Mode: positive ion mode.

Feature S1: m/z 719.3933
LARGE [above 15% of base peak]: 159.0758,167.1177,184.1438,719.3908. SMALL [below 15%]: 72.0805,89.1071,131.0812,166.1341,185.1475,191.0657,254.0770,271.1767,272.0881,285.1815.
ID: By mass alone: 89.1071 C4H13N2+, 72.0805 C4H10N+. Retention time: 6.0 min.

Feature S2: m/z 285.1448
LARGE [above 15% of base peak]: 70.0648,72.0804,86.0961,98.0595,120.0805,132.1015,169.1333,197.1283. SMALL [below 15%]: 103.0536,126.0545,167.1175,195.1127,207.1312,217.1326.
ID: Ion formula probably C13H21N2O5+. Retention time: 6.1 min.
Assigned peaks: 70.0648 C4H8N+; 72.0804 C4H10N+; 86.0961 C5H12N+; 98.0595 C5H8NO+; 103.0536 C8H7+; 120.0805 C8H10N+; 126.0545 C6H8NO2+; 132.1015 C6H14NO2+; 167.1175 C9H15N2O+; 169.1333 C9H17N2O+; 195.1127 C10H15N2O2+ (C3H6O3 lost); 197.1283 C10H17N2O2+ (C3H4O3 lost)

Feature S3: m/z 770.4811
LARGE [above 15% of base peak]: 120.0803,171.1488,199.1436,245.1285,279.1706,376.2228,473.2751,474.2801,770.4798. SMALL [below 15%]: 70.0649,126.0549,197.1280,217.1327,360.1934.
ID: Ion C40H64N7O8+, likely [M+H]+ of C40H63N7O8; structure open. Retention time: 7.1 min.
Assigned peaks: 70.0649 C4H8N+; 120.0803 C8H10N+; 126.0549 C6H8NO2+; 171.1488 C9H19N2O+; 197.1280 C10H17N2O2+; 199.1436 C10H19N2O2+; 217.1327 C13H17N2O+; 245.1285 C14H17N2O2+; 279.1706 C15H23N2O3+; 770.4798 C40H64N7O8+ (precursor)
Ranked candidates for C40H63N7O8 [M+H]+: 0.14 CC(C)CC(NC(=O)C(Cc1ccccc1)NC(=O)C1CCCN1C(=O)C1CCCN1C(=O)C(NC(=O)C(NC(=O)C(N)C(C)C)C(C)C)C(C)C)C(=O)O (in silico); 0.86 not listed

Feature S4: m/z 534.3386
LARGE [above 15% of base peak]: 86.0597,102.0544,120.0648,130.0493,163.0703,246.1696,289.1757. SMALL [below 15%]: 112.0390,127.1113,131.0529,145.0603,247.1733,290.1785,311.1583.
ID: By mass alone: 130.0493 C5H8NO3+, 120.0648 C4H10NO3+, 112.0390 C5H6NO2+, 102.0544 C4H8NO2+, 86.0597 C4H8NO+. Retention time: 7.7 min.

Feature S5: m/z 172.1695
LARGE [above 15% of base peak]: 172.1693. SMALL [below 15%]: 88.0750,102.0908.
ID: Ion C10H22NO+, likely [M+H]+ of C10H21NO; structure open. Retention time: 9.1 min.
Assigned peaks: 88.0750 C4H10NO+ (C6H12 lost); 102.0908 C5H12NO+ (C5H10 lost); 172.1693 C10H22NO+ (precursor)
Ranked candidates for C10H21NO [M+H]+: 0.46 Decanamide, CCCCCCCCCC(N)=O; 0.54 not listed

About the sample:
Sample origin: Burkholderia cenocepacia
Acquired on: impact II
Preparation in this study: Cultures extracted with ethyl acetate or C18 SPE; extracts analysed by UPLC-HRMS/MS on a Bruker impact II in positive mode.
Method: positive mode, impact II
Extract: C18 SPE
Strain: J2315
Medium: M9 minimal medium
Project: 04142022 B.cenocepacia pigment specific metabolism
